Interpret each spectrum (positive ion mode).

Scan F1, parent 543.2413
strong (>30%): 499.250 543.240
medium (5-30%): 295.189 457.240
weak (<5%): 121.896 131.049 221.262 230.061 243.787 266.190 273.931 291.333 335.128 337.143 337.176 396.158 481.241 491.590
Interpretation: Tentative composition C24H40NaO12+. (p = 0.81). Elutes at 285 s.
Assigned peaks: 543.240 C24H40NaO12+ (precursor); 499.250 C23H40NaO10+ loss of CO2; 481.241 C23H38NaO9+ loss of CH2O3; 457.240 C21H38NaO9+ loss of C3H2O3; 295.189 C15H28NaO4+; 131.049 C9H7O+

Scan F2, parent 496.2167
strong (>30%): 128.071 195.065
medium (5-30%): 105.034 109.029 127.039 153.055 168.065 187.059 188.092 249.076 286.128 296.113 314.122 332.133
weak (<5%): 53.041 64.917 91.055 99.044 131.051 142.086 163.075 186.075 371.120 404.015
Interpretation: Ion C24H34NO10+, likely [M+H]+ of C24H33NO10; structure open. (p = 0.82). Elutes at 287 s.
Assigned peaks: 332.133 C14H22NO8+ loss of C10H12O2; 296.113 C14H18NO6+; 286.128 C13H20NO6+; 249.076 C13H13O5+; 195.065 C10H11O4+; 188.092 C8H14NO4+; 187.059 C8H11O5+; 186.075 C8H12NO4+; 168.065 C8H10NO3+; 153.055 C8H9O3+; 142.086 C7H12NO2+; 128.071 C6H10NO2+; 127.039 C6H7O3+; 109.029 C6H5O2+; 105.034 C7H5O+; 91.055 C7H7+

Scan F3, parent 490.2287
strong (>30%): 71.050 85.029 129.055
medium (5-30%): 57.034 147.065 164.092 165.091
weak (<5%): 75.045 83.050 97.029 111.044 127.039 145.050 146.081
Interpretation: [M+NH4]+ of C22H32O11; a weak lead is Eugenol rutinoside, C=CCc1ccc(OC2OC(COC3OC(C)C(O)C(O)C3O)C(O)C(O)C2O)c(OC)c1 or something close to it. (p = 0.52). Elutes at 289 s.
Assigned peaks: 165.091 C10H13O2+; 164.092 C6H14NO4+; 147.065 C6H11O4+; 145.050 C6H9O4+; 129.055 C6H9O3+; 127.039 C6H7O3+; 111.044 C6H7O2+; 85.029 C4H5O2+; 83.050 C5H7O+; 71.050 C4H7O+; 57.034 C3H5O+
Ranked candidates for C22H32O11 [M+NH4]+: 35% Eugenol rutinoside, C=CCc1ccc(OC2OC(COC3OC(C)C(O)C(O)C3O)C(O)C(O)C2O)c(OC)c1; 65% something else

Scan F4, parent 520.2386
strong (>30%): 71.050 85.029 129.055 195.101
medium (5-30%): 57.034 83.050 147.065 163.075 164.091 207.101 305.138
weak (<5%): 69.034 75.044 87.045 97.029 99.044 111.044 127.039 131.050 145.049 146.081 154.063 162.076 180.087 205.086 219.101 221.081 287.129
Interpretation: [M+NH4]+ of C23H34O12; a weak lead is C=CCc1cc(OC)c(OC2OC(COC3OC(C)C(O)C(O)C3O)C(O)C(O)C2O)c(OC)c1 or something close to it. Class: Organooxygen compounds. (p = 0.52). Elutes at 289 s.
Assigned peaks: 221.081 C12H13O4+; 195.101 C11H15O3+; 164.091 C6H14NO4+; 163.075 C10H11O2+; 162.076 C6H12NO4+; 147.065 C6H11O4+; 129.055 C6H9O3+; 111.044 C6H7O2+; 85.029 C4H5O2+; 83.050 C5H7O+; 71.050 C4H7O+; 57.034 C3H5O+
Ranked candidates for C23H34O12 [M+NH4]+: 38% C=CCc1cc(OC)c(OC2OC(COC3OC(C)C(O)C(O)C3O)C(O)C(O)C2O)c(OC)c1; 62% something else

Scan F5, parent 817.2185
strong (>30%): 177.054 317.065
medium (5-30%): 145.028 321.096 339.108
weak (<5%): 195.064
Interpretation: [M+H]+ of C38H40O20; a weak lead is COc1cc(C=CC(=O)OCC2OC(OC3C(Oc4c(-c5ccc(O)c(OC)c5)oc5cc(O)cc(O)c5c4=O)OC(CO)C(O)C3O)C(O)C(O)C2O)ccc1O or something close to it. Class: Flavonoids. (p = 0.53). Elutes at 289 s.
Assigned peaks: 339.108 C16H19O8+; 321.096 C16H17O7+; 317.065 C16H13O7+; 177.054 C10H9O3+; 145.028 C9H5O2+
Ranked candidates for C38H40O20 [M+H]+: 17% COc1cc(C=CC(=O)OCC2OC(OC3C(Oc4c(-c5ccc(O)c(OC)c5)oc5cc(O)cc(O)c5c4=O)OC(CO)C(O)C3O)C(O)C(O)C2O)ccc1O; 3% COc1cc(C=CC(=O)OCC2OC(Oc3c(-c4ccc(O)c(OC)c4)oc4cc(O)cc(O)c4c3=O)C(OC3OC(CO)C(O)C(O)C3O)C(O)C2O)ccc1O (in silico); 3% COc1cc(C=CC(=O)OCC2OC(Oc3c(-c4ccc(O)c(OC)c4)oc4cc(OC5OC(CO)C(O)C(O)C5O)cc(O)c4c3=O)C(O)C(O)C2O)ccc1O (in silico); 77% something else

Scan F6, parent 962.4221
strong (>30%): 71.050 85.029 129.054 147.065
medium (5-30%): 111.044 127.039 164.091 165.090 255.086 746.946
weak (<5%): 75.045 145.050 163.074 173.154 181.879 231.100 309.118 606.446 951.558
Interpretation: Ion C44H68NO22+, likely [M+NH4]+ of C44H64O22; structure open. (p = 0.87). Elutes at 290 s.
Assigned peaks: 309.118 C12H21O9+; 255.086 C12H15O6+; 165.090 C10H13O2+; 164.091 C6H14NO4+; 147.065 C6H11O4+; 129.054 C6H9O3+; 127.039 C6H7O3+; 111.044 C6H7O2+; 85.029 C4H5O2+; 71.050 C4H7O+

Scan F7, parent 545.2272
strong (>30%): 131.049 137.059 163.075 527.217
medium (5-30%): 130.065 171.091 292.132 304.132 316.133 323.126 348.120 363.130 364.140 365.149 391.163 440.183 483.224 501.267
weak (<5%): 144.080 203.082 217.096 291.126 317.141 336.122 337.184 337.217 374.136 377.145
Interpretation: Precursor loses H2O to 527.217. Fragments with one fitting formula: 171.091 C11H11N2+, 130.065 C9H8N+. Tentative formulas, best first: C29H34N2NaO7+ (score 0.08, explains 97%). Elutes at 298 s.

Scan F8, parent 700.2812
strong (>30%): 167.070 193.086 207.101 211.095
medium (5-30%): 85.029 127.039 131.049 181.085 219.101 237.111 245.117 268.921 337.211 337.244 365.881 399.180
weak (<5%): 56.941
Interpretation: Ion C32H46NO16+, likely [M+NH4]+ of C32H42O16; structure open. (p = 0.86). Elutes at 301 s.
Assigned peaks: 399.180 C23H27O6+; 245.117 C15H17O3+; 237.111 C13H17O4+; 219.101 C13H15O3+; 207.101 C12H15O3+; 193.086 C11H13O3+; 181.085 C10H13O3+; 167.070 C9H11O3+; 131.049 C9H7O+; 127.039 C6H7O3+; 85.029 C4H5O2+

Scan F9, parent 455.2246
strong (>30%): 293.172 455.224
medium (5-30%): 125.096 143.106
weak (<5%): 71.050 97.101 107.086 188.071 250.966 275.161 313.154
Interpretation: Tentative composition C21H36NaO9+. (p = 0.81). Elutes at 303 s.
Assigned peaks: 455.224 C21H36NaO9+ (precursor); 293.172 C15H26NaO4+ loss of C6H10O5; 143.106 C8H15O2+; 125.096 C8H13O+; 107.086 C8H11+

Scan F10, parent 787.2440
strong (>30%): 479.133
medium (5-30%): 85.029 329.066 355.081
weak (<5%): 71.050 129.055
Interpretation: Ion C38H43O18+, likely [M+H]+ of C38H42O18; structure open. (p = 0.80). Elutes at 303 s.
Assigned peaks: 479.133 C26H23O9+; 355.081 C19H15O7+; 329.066 C17H13O7+; 85.029 C4H5O2+

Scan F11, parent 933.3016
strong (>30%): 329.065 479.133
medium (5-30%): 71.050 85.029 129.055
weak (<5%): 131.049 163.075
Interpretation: Tentative composition C44H53O22+. Class: Flavonoids. (p = 0.76). Elutes at 309 s.
Assigned peaks: 479.133 C26H23O9+; 329.065 C17H13O7+; 129.055 C6H9O3+; 85.029 C4H5O2+; 71.050 C4H7O+

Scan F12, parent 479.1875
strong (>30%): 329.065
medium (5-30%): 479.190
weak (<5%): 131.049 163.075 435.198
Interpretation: Ion formula C22H32NaO10+; adduct and structure open. A better scan would help confirm this. Much of the strong signal is not assigned to this ion. Elutes at 309 s.

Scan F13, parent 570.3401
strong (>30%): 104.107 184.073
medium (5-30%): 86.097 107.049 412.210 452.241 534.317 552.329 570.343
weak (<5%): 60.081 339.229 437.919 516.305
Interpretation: A weak lead: LPC 18:1;O3, C26H52NO10P, [M+H]+. (p = 0.94). Elutes at 311 s.
Assigned peaks: 570.343 C26H53NO10P+ (precursor); 552.329 C26H51NO9P+ loss of H2O; 534.317 C26H49NO8P+ loss of 2 H2O; 452.241 C20H39NO8P+ loss of C6H14O2; 412.210 C17H35NO8P+ loss of C9H18O2; 184.073 C5H15NO4P+; 107.049 C7H7O+; 104.107 C5H14NO+; 86.097 C5H12N+

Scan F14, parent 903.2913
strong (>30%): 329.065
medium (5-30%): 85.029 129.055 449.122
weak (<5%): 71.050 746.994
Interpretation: Fragments with one fitting formula: 129.055 C6H9O3+, 85.029 C4H5O2+. Elutes at 311 s.

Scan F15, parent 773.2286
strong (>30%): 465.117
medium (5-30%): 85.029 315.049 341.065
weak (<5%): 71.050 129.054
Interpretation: Ion C37H41O18+, likely [M+H]+ of C37H40O18; structure open. (p = 0.73). Elutes at 314 s.
Assigned peaks: 465.117 C25H21O9+; 341.065 C18H13O7+; 315.049 C16H11O7+; 85.029 C4H5O2+; 71.050 C4H7O+

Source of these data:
Sample origin: Alpinia officinarum
MS platform: Orbitrap Fusion
Study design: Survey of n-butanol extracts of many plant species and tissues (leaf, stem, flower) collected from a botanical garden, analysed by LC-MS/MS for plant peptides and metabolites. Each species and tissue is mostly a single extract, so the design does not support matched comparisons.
Setting: botanical garden, adult live plants
Material: stem
Dataset: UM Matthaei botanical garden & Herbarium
